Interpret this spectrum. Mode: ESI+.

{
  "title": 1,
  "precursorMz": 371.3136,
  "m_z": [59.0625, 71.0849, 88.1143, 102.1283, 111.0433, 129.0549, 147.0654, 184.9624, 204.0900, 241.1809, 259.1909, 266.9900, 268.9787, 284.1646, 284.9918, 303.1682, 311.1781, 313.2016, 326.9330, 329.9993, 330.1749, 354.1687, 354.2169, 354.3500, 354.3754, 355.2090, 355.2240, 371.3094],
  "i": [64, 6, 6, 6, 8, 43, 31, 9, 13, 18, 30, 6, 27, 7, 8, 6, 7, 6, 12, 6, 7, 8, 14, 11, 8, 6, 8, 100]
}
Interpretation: Fragments with one fitting formula: 102.1283 C6H16N+, 71.0849 C5H11+. No formula scored well. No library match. Retention 11.5 min.

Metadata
Organism or sample type: Mus musculus
Time: 1 year old
Genotype: Abca1/Abcg1 double knockout, rod specific
Material: retinal tissue
Data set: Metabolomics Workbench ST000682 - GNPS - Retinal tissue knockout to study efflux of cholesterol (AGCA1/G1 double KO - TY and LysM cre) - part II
Tags: Metabolomics Workbench, ST000682, MS analysis
